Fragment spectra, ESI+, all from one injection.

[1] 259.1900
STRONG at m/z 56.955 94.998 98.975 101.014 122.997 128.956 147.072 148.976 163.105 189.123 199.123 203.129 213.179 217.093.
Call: Not annotated. Observed at 39.0 min.

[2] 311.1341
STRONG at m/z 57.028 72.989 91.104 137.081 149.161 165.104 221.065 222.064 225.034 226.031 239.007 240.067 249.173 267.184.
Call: Reads as siloxane background ion. This scan alone may not settle the call. Estimated probability 0.93. Observed at 39.0 min.

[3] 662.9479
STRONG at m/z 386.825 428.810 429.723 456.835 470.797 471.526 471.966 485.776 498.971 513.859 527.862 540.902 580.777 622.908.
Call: Reads as inorganic or metal-containing ion. Estimated probability 0.65. Observed at 39.1 min.

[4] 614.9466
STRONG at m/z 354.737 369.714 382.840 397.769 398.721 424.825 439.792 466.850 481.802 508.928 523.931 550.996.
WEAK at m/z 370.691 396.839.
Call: Reads as inorganic or metal-containing ion. Estimated probability 0.65. Observed at 39.1 min.

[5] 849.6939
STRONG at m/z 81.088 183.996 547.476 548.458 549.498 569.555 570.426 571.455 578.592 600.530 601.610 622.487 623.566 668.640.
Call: Composition C53H94NaO6+; not identified further. This scan alone may not settle the call. Observed at 39.2 min.

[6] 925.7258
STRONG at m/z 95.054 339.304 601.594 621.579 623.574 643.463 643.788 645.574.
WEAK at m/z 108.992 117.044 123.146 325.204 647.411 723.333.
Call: Tentative composition C59H98NaO6+. This ion alone may not settle the call. Observed at 39.2 min.

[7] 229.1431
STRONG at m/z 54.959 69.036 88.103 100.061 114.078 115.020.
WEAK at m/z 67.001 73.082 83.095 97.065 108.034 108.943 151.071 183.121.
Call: Tentative composition C12H21O4+. This ion alone may not settle the call. Much of the strong signal is not assigned to this ion. Observed at 39.2 min.

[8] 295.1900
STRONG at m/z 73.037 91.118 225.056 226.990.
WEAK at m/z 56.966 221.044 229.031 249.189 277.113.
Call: Reads as siloxane background ion. This scan alone may not settle the call. Estimated probability 0.93. Observed at 39.3 min.

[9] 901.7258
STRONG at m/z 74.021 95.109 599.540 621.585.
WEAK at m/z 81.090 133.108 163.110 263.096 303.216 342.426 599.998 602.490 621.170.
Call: Composition C57H98NaO6+; not identified further. This scan alone may not settle the call. Observed at 39.4 min.

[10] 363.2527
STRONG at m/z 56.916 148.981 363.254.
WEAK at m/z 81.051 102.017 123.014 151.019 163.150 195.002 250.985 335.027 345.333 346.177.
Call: Tentative composition C22H35O4+. This scan alone may not settle the call. Much of the strong signal is not assigned to this ion. Observed at 39.4 min.

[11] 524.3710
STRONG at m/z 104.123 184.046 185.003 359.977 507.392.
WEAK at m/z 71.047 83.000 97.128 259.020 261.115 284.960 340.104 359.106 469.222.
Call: Composition C26H55NO7P+; not identified further. This scan alone may not settle the call. Observed at 39.4 min.

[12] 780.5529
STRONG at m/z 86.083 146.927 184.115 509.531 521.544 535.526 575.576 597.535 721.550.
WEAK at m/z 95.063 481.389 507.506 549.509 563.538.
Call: Tentative composition C44H79NO8P+. This scan alone may not settle the call. Observed at 39.4 min.

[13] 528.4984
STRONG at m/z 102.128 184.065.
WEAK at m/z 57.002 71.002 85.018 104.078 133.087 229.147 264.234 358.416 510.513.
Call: Tentative formulas, best first: C32H66NO4+ (25% of fragment height). Observed at 39.5 min.

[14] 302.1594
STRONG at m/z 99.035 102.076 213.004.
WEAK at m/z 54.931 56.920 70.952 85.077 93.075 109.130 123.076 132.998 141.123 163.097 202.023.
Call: Composition C14H24NO6+; not identified further. This scan alone may not settle the call. Much of the strong signal is not assigned to this ion. Observed at 39.5 min.

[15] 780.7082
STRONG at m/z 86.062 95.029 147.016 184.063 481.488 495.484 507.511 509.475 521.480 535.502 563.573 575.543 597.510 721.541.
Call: Tentative composition C48H94NO6+. Observed at 39.5 min.

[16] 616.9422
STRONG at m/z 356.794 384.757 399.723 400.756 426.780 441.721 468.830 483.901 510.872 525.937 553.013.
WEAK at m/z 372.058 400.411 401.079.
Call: Reads as inorganic or metal-containing ion. Estimated probability 0.65. Observed at 39.5 min.

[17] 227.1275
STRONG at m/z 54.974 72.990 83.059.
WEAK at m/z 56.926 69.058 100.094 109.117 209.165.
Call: Tentative composition C12H19O4+. This scan alone may not settle the call. Much of the strong signal is not assigned to this ion. Observed at 39.5 min.

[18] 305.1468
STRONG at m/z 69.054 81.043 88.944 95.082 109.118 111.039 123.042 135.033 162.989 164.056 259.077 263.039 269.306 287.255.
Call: Tentative composition C14H22N2NaO4+. This ion alone may not settle the call. Observed at 39.6 min.

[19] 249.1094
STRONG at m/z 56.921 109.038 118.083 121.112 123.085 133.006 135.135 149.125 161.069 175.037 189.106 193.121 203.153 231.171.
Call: Tentative composition C12H18NaO4+. This ion alone may not settle the call. Much of the strong signal is not assigned to this ion. Observed at 39.6 min.

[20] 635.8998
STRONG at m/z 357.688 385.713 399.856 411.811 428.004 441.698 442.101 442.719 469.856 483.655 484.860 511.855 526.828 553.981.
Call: Reads as inorganic or metal-containing ion. Estimated probability 0.65. Observed at 39.6 min.

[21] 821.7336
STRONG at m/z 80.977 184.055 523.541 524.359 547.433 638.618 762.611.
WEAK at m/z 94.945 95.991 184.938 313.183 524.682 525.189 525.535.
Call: Tentative composition C50H97N2O6+. This ion alone may not settle the call. Much of the strong signal is not assigned to this ion. Observed at 39.6 min.

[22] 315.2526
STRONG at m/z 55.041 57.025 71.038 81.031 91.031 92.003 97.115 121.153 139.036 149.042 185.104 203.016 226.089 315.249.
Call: Composition C18H35O4+; not identified further. This scan alone may not settle the call. Much of the strong signal is not assigned to this ion. Observed at 39.6 min.

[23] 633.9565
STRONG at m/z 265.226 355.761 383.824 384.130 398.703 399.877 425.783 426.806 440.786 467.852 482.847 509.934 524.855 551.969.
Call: Reads as inorganic or metal-containing ion. Estimated probability 0.65. Observed at 39.7 min.

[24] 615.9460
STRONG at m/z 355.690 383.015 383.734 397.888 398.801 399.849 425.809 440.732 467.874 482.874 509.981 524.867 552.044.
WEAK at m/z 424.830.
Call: Reads as inorganic or metal-containing ion. Estimated probability 0.65. Observed at 39.7 min.

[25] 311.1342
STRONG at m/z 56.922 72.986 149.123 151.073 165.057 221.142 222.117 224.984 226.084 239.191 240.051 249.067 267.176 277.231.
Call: Reads as siloxane background ion. This scan alone may not settle the call. Estimated probability 0.93. Observed at 39.7 min.

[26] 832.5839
STRONG at m/z 146.922 184.108 536.580 548.478 [C31H67NO4P+] 562.478 649.584 650.624 [C45H80NO+] 774.726.
WEAK at m/z 95.023 149.054 355.223 [C16H36O6P+] 534.486 [C34H64NO3+] 535.471 [C34H63O4+] 628.748.
Call: A weak lead: PC 40:7, C48H82NO8P, [M+H]+. This scan alone may not settle the call. Estimated probability 0.66. Observed at 39.7 min.

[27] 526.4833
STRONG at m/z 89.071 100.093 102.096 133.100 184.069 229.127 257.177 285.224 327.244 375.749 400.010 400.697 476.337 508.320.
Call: Tentative composition C32H64NO4+. Much of the strong signal is not assigned to this ion. Observed at 39.7 min.

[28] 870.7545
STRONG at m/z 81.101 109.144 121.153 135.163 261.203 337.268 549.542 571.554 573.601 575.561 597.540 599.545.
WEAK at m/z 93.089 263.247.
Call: Tentative composition C55H100NO6+. Observed at 39.7 min.

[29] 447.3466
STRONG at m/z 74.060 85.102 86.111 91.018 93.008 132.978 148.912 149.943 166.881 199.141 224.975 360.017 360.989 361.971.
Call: Tentative composition C28H47O4+. Much of the strong signal is not assigned to this ion. Observed at 39.7 min.

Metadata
Sample origin: Homo sapiens
MS platform: Orbitrap Eclipse
Study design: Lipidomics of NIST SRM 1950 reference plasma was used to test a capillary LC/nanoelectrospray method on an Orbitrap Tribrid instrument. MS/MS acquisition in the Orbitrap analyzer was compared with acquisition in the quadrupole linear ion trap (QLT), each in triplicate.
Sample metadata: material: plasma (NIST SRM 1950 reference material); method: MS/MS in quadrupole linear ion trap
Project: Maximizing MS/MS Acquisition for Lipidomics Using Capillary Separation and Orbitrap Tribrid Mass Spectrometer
